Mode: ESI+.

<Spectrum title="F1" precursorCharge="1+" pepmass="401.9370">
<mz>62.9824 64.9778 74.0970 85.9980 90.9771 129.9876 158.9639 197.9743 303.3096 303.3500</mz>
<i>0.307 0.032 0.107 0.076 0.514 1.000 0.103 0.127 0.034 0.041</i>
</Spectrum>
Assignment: Likely inorganic or metal-containing ion. Retention time: 7.5 min.

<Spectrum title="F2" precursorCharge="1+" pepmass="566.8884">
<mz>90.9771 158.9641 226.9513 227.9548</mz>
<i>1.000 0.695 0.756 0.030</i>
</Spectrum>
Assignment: Likely inorganic or metal-containing ion. Retention time: 7.6 min.

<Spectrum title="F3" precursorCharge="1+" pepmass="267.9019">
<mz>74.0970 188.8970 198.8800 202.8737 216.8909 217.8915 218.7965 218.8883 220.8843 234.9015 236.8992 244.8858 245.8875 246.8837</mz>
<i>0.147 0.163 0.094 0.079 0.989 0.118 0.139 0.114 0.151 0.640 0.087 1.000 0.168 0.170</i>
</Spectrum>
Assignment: Likely inorganic or metal-containing ion. Retention time: 7.7 min.

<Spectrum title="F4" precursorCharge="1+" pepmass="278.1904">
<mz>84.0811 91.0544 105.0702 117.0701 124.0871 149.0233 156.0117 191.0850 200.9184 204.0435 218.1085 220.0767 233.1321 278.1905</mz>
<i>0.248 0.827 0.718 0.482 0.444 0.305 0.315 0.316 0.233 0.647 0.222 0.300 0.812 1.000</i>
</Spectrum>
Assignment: The ion is C20H24N+. Retention time: 7.8 min.

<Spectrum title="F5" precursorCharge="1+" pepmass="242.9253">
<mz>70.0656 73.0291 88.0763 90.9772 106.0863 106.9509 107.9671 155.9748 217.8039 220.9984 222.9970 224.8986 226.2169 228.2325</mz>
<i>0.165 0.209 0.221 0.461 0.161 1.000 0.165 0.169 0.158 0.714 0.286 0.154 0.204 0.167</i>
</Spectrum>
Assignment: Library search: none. No confident formula. Retention time: 7.6 min.

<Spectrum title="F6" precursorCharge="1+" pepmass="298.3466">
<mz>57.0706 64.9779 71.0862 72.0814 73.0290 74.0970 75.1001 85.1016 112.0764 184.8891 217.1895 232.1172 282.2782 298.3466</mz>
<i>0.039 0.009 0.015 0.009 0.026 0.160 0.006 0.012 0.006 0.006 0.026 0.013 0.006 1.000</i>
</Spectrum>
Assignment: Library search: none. Candidate ion formulas, none certain: C20H44N+, score 0.83. If C20H44N+: fragments: 85.1016 C6H13+, 74.0970 C4H12N+, 72.0814 C4H10N+, 71.0862 C5H11+, 57.0706 C4H9+. Retention time: 7.6 min.

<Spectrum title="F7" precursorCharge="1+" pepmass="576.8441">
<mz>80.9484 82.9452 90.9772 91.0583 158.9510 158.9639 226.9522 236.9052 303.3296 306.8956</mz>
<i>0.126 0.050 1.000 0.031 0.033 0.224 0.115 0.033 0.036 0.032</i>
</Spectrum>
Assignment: Likely inorganic or metal-containing ion. Retention time: 7.6 min.

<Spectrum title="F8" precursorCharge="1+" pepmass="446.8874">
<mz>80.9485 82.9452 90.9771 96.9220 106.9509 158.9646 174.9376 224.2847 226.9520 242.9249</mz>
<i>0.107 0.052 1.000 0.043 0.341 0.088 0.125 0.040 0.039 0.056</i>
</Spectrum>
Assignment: Likely inorganic or metal-containing ion. Retention time: 7.6 min.

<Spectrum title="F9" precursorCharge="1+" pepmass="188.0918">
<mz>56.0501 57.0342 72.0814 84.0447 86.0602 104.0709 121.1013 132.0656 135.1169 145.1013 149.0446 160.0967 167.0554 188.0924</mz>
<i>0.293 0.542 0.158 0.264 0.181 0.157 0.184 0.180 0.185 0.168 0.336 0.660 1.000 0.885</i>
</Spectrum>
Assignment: Tentative composition C8H14NO4+. Retention time: 8.0 min.
Annotated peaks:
- 188.0924 = C8H14NO4+ precursor
- 160.0967 = C7H14NO3+ (loss of CO)
- 132.0656 = C5H10NO3+ (loss of C3H4O)
- 104.0709 = C4H10NO2+ (loss of C4H4O2)
- 86.0602 = C4H8NO+
- 84.0447 = C4H6NO+
- 72.0814 = C4H10N+
- 57.0342 = C3H5O+
- 56.0501 = C3H6N+

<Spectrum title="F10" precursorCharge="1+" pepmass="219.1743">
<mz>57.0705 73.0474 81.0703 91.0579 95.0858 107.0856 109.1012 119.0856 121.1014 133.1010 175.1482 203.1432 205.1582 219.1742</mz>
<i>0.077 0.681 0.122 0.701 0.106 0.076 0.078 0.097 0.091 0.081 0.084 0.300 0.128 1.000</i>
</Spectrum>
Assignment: The ion is C15H23O+. Retention time: 8.0 min.

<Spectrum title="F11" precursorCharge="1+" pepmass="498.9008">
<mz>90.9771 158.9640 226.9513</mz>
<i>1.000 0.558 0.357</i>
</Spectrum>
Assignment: Reads as salt cluster ion (C7H3O10F6Na6+). Retention time: 7.3 min.

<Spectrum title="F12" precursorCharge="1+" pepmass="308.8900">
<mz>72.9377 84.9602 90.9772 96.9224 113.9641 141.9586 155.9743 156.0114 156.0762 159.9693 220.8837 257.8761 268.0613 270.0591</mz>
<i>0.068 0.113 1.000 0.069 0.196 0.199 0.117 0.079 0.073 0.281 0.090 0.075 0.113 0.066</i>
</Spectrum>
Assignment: Likely inorganic or metal-containing ion. Retention time: 7.6 min.

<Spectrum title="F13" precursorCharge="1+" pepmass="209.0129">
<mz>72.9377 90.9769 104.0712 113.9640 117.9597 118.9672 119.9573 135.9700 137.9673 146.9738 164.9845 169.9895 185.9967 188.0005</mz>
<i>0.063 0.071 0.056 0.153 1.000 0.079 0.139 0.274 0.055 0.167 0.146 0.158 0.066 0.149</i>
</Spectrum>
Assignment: Likely inorganic or metal-containing ion. Retention time: 7.6 min.

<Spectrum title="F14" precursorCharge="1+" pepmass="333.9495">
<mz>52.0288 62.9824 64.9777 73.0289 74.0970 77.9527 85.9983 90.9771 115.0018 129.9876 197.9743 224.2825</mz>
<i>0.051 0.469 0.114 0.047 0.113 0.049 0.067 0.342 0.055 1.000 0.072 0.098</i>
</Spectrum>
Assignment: Likely inorganic or metal-containing ion. Retention time: 7.5 min.

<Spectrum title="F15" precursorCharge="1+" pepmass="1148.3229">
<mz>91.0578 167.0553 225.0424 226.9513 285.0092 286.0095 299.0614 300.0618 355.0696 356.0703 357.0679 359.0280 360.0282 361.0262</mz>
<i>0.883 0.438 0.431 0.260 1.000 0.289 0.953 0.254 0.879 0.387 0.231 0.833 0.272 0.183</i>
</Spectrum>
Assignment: Likely siloxane background ion. Retention time: 7.3 min.

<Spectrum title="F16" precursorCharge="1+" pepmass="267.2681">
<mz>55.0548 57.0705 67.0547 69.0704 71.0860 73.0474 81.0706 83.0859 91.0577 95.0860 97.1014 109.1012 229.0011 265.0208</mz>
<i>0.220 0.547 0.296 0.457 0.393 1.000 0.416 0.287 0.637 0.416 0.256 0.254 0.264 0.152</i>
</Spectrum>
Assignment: The ion is C18H35O+. Retention time: 8.5 min.
Ranked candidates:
- octadecenal, CCCCCCCCC=CCCCCCCCC=O as [M+H]+ 7%
- stearic acid, CCCCCCCCCCCCCCCCCC(=O)O as [M+H-H2O]+ 4%
- other 89%
Annotated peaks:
- 109.1012 = C8H13+
- 97.1014 = C7H13+
- 95.0860 = C7H11+
- 83.0859 = C6H11+
- 81.0706 = C6H9+
- 71.0860 = C5H11+
- 69.0704 = C5H9+
- 67.0547 = C5H7+
- 57.0705 = C4H9+
- 55.0548 = C4H7+

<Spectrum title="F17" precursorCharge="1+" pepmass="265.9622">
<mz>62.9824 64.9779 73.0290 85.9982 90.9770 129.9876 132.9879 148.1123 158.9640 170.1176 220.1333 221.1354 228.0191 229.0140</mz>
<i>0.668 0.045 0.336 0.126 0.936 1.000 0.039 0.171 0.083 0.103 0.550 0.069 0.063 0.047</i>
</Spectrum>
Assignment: Likely inorganic or metal-containing ion. Retention time: 7.6 min.

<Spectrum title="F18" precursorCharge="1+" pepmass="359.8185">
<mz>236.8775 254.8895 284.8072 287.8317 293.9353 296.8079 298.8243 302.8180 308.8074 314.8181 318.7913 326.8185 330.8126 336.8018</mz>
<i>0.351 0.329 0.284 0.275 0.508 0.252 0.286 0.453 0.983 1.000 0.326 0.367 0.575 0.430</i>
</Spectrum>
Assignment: Likely inorganic or metal-containing ion. Retention time: 7.7 min.

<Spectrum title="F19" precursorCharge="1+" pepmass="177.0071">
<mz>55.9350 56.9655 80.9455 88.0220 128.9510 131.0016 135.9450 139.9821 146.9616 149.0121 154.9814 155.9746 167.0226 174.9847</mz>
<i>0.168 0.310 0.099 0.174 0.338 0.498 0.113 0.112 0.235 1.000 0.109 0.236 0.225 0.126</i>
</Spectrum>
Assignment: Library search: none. No confident formula. Losses from the precursor: CO to 149.0121, CH2O2 to 131.0016. Retention time: 7.9 min.

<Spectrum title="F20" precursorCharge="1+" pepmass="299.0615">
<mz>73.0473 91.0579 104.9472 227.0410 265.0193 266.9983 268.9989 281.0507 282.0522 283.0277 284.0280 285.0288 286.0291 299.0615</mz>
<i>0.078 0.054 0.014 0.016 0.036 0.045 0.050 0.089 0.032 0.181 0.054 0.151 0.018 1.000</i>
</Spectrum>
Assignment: Likely metal adduct ion. Retention time: 8.1 min.

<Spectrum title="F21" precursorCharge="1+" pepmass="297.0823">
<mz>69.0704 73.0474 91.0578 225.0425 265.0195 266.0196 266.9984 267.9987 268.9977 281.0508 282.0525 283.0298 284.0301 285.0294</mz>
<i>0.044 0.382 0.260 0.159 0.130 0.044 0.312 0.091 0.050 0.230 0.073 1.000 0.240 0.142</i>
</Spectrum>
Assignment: Likely siloxane background ion. Retention time: 8.9 min.

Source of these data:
MS platform: Q Exactive HF
Preparation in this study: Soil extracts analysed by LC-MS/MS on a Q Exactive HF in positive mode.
Run type: pooled QC
Title: Tuebingen Forest Soil Meta-Metabolome
Tags: Soil, Meta-Metabolome
Accession: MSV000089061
